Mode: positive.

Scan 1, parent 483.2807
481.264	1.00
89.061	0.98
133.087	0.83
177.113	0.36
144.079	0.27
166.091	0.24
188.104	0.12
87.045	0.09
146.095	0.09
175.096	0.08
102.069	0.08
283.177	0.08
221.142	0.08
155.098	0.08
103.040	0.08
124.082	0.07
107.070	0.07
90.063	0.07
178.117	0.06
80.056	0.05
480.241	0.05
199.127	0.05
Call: Fragments with one fitting formula: 133.087 C6H13O3+, 107.070 C4H11O3+, 103.040 C4H7O3+, 87.045 C4H7O2+. Often a marker: 133.087 (polyethylene glycol unit); isomers are possible. No confident formula. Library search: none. Elutes at 2.8 min.

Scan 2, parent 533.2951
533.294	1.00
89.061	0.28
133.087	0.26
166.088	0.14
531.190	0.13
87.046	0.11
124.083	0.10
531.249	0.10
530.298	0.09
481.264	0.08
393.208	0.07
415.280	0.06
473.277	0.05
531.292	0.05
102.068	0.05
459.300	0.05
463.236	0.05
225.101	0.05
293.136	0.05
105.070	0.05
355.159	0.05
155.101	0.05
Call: Tentative composition C26H45O11+. Elutes at 3.0 min.

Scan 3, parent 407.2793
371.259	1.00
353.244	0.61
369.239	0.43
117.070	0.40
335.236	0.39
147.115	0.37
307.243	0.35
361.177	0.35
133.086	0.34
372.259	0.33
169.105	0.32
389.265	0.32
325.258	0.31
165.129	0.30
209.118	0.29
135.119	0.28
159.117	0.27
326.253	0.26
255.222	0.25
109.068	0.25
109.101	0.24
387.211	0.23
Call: Composition C24H39O5+; not identified further. Much of the strong signal is not assigned to this ion. Elutes at 3.0 min.

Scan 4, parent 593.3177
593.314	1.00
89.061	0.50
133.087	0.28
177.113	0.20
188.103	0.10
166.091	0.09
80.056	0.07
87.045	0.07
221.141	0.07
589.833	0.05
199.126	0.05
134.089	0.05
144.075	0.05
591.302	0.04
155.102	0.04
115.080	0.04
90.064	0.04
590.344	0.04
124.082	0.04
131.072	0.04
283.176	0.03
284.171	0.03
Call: Fragments with one fitting formula: 133.087 C6H13O3+, 89.061 C4H9O2+, 87.045 C4H7O2+. Often a marker: 133.087 (polyethylene glycol unit), 89.061 (polyethylene glycol unit); isomers are possible. No confident formula. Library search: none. Elutes at 2.8 min.

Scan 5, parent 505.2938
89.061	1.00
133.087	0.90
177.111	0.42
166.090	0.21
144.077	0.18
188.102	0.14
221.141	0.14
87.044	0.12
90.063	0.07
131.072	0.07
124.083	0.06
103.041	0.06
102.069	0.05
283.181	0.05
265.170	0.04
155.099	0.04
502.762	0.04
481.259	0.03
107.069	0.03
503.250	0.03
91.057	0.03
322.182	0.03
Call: Fragments with one fitting formula: 133.087 C6H13O3+, 89.061 C4H9O2+, 87.044 C4H7O2+. Often a marker: 133.087 (polyethylene glycol unit), 89.061 (polyethylene glycol unit); isomers are possible. No confident formula. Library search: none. Elutes at 2.8 min.

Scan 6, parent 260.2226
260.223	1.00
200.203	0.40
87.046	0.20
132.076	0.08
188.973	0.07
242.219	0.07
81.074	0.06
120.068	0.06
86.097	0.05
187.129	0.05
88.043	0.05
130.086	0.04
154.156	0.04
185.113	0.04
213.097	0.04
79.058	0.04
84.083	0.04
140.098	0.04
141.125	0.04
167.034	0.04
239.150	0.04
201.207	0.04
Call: Tentative composition C14H30NO3+. Elutes at 3.0 min.

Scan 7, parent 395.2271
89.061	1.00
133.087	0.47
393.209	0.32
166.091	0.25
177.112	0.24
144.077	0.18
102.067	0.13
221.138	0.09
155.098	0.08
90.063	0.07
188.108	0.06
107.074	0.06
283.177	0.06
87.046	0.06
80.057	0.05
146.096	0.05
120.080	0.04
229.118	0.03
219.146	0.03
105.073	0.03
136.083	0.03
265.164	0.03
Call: Fragments with one fitting formula: 146.096 C10H12N+, 133.087 C6H13O3+, 89.061 C4H9O2+. Often a marker: 133.087 (polyethylene glycol unit), 89.061 (polyethylene glycol unit); isomers are possible. No confident formula. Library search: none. Elutes at 2.7 min.

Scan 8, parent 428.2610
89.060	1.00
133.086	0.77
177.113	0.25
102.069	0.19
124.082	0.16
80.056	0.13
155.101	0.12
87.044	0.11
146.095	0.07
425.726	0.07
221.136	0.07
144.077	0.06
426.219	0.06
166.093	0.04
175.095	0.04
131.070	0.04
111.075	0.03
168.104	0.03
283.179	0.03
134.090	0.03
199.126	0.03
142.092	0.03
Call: Fragments with one fitting formula: 89.060 C4H9O2+, 87.044 C4H7O2+. Often a marker: 89.060 (polyethylene glycol unit); isomers are possible. No confident formula. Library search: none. Elutes at 2.7 min.

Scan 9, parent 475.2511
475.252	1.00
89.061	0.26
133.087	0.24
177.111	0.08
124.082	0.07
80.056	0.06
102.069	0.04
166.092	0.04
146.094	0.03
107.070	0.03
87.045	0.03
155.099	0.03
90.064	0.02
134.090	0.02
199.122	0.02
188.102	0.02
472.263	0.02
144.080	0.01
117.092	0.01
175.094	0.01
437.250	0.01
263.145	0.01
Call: Likely formula C21H40O10 ([M+Na]+, ion C21H40NaO10+). Another ion of the same compound would help confirm this. (p = 0.78). Elutes at 2.9 min.
Fragment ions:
m/z 87.045 C4H7O2+
m/z 89.061 C4H9O2+
m/z 107.070 C4H11O3+
m/z 117.092 C6H13O2+
m/z 133.087 C6H13O3+
m/z 475.252 C21H40NaO10+ precursor

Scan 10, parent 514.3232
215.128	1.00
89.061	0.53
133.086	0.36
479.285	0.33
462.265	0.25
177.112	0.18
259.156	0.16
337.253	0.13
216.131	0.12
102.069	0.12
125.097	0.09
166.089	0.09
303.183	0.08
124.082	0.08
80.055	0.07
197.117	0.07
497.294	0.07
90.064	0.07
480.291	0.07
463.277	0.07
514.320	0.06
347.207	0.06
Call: Likely formula C23H44O11 ([M+NH4]+, ion C23H48NO11+). (p = 0.88). Elutes at 2.9 min.
Possible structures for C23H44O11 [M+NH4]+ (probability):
O=C(O)CCCCCCCC(=O)OCCOCCOCCOCCOCCOCCOCCO (in silico), p=18%
something else, p=82%
Fragment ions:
m/z 89.061 C4H9O2+
m/z 125.097 C8H13O+
m/z 133.086 C6H13O3+
m/z 177.112 C8H17O4+
m/z 197.117 C11H17O3+
m/z 215.128 C11H19O4+
m/z 259.156 C13H23O5+
m/z 479.285 C23H43O10+ (H2O + NH3 lost)
m/z 514.320 C23H48NO11+ precursor

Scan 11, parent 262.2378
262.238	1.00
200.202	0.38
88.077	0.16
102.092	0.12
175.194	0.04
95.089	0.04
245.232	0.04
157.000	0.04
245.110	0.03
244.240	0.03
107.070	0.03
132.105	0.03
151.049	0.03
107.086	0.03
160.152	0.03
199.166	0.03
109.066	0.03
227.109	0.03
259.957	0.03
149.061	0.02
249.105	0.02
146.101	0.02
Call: Likely formula C14H31NO3 ([M+H]+, ion C14H32NO3+). (p = 0.79). Elutes at 2.9 min.
Fragment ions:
m/z 88.077 C4H10NO+ (C10H22O2 lost)
m/z 102.092 C5H12NO+ (C9H20O2 lost)
m/z 107.070 C4H11O3+ (C10H21N lost)
m/z 107.086 C8H11+ (C6H21NO3 lost)
m/z 109.066 C7H9O+ (C7H23NO2 lost)
m/z 200.202 C12H26NO+ (C2H6O2 lost)
m/z 262.238 C14H32NO3+ precursor

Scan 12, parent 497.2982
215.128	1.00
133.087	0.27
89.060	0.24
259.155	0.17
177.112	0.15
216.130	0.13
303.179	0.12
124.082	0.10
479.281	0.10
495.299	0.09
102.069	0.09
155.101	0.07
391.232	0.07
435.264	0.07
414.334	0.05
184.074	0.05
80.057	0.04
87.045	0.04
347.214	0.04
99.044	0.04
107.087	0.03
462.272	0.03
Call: Tentative composition C23H45O11+. (p = 0.67). Elutes at 2.9 min.
Possible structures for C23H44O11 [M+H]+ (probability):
O=C(O)CCCCCCCC(=O)OCCOCCOCCOCCOCCOCCOCCO (in silico), p=13%
something else, p=87%
Fragment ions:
m/z 89.060 C4H9O2+
m/z 133.087 C6H13O3+
m/z 215.128 C11H19O4+
m/z 259.155 C13H23O5+
m/z 303.179 C15H27O6+ (C8H18O5 lost)
m/z 391.232 C19H35O8+ (C4H10O3 lost)

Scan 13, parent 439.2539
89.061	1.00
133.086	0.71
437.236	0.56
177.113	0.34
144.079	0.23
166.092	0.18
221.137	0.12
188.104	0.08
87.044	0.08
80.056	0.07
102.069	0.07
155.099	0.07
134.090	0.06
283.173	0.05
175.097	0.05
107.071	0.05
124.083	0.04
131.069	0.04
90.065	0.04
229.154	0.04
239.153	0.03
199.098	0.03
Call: Fragments with one fitting formula: 89.061 C4H9O2+, 87.044 C4H7O2+. Often a marker: 89.061 (polyethylene glycol unit); isomers are possible. No confident formula. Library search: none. Elutes at 2.7 min.

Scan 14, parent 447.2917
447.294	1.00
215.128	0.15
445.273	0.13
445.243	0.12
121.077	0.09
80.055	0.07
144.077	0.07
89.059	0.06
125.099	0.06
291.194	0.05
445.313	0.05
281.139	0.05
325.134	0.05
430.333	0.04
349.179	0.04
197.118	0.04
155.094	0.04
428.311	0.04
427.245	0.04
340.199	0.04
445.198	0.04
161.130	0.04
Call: Tentative composition C21H44NaO8+. Another ion of the same compound would help confirm this. Elutes at 3.0 min.

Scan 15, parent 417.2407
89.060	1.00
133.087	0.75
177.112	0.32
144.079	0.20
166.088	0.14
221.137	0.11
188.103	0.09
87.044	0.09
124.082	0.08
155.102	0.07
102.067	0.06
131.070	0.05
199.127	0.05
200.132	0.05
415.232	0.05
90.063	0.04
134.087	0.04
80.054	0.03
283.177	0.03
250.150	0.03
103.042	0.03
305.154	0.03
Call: Likely magnesium adduct ion: MgC13H37N4O9+. (p = 0.59). Elutes at 2.7 min.

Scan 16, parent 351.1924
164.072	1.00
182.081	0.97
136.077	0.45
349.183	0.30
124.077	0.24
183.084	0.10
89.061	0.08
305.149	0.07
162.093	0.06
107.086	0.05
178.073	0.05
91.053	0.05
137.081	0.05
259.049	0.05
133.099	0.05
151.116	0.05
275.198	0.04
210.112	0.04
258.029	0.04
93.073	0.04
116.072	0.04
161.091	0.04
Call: Likely formula C18H26N2O5 ([M+H]+, ion C18H27N2O5+). (p = 0.77). Elutes at 2.8 min.
Fragment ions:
m/z 107.086 C8H11+
m/z 124.077 C7H10NO+
m/z 136.077 C8H10NO+
m/z 162.093 C10H12NO+ (C8H15NO4 lost)
m/z 164.072 C9H10NO2+ (C9H17NO3 lost)
m/z 182.081 C9H12NO3+ (C9H15NO2 lost)
m/z 210.112 C11H16NO3+ (C7H11NO2 lost)
m/z 305.149 C16H21N2O4+ (C2H6O lost)

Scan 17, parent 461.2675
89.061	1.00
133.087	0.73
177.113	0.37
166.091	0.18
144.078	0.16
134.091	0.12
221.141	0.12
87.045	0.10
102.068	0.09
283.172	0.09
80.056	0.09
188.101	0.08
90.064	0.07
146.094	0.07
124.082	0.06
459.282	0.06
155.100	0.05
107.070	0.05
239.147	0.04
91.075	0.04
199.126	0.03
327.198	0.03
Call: Fragments with one fitting formula: 133.087 C6H13O3+, 89.061 C4H9O2+. Often a marker: 133.087 (polyethylene glycol unit), 89.061 (polyethylene glycol unit); isomers are possible. No confident formula. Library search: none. Elutes at 2.7 min.

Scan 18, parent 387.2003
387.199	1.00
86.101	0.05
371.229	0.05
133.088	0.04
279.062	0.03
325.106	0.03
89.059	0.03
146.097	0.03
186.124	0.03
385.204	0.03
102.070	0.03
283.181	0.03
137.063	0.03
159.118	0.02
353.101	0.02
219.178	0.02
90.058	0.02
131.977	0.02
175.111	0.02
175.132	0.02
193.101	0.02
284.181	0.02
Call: Tentative composition C17H32NaO8+. Another ion of the same compound would help confirm this. Elutes at 2.8 min.

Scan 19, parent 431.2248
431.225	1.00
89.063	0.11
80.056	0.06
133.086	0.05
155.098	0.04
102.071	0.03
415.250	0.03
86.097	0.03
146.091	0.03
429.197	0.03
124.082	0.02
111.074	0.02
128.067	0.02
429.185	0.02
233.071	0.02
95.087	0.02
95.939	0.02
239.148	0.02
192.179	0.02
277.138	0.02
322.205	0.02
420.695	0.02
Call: Fragments with one fitting formula: 86.097 C5H12N+. Often a marker: 86.097 (leucine or isoleucine immonium); isomers are possible. No confident formula. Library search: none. Elutes at 2.9 min.

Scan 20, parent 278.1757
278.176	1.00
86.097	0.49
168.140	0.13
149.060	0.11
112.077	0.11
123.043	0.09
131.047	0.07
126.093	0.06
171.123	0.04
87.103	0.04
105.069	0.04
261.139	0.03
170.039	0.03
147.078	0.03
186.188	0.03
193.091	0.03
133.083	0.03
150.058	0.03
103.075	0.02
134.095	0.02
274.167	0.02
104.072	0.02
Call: Likely formula C16H23NO3 ([M+H]+, ion C16H24NO3+). (p = 0.81). Elutes at 3.0 min.
Possible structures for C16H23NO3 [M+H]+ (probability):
O=C(CCCCc1ccc(O)c(O)c1)N1CCCCC1, p=15%
something else, p=85%
Fragment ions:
m/z 86.097 C5H12N+ (C11H12O3 lost)
m/z 103.075 C5H11O2+ (C11H13NO lost)
m/z 104.072 C4H10NO2+ (C12H14O lost)
m/z 149.060 C9H9O2+ (C7H15NO lost)
m/z 278.176 C16H24NO3+ precursor

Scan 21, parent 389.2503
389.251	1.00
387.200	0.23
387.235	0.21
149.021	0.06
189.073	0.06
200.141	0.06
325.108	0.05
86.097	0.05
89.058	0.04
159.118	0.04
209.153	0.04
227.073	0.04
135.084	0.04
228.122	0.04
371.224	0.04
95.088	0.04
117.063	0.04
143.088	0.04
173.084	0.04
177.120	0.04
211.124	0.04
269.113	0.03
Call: Fragments with one fitting formula: 159.118 C12H15+, 86.097 C5H12N+. Often a marker: 86.097 (leucine or isoleucine immonium); isomers are possible. No confident formula. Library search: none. Elutes at 2.9 min.

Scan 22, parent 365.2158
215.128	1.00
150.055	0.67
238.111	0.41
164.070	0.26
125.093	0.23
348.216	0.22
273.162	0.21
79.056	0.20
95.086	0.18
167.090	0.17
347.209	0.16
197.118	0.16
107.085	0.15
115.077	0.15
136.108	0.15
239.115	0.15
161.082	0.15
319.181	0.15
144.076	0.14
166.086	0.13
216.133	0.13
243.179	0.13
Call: Tentative composition C17H33O8+. This scan alone may not settle the call. Much of the strong signal is not assigned to this ion. Elutes at 2.8 min.

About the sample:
Organism: Homo sapiens
Mass spectrometer: maXis
Study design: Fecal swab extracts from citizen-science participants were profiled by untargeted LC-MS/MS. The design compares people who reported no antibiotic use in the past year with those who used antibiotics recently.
Sample: method: RP C18 LC-MS/MS positive, maXis qTOF; material: feces (swab extract); extract: 90% ethanol
Dataset: AMG 500 antibiotics 09222016
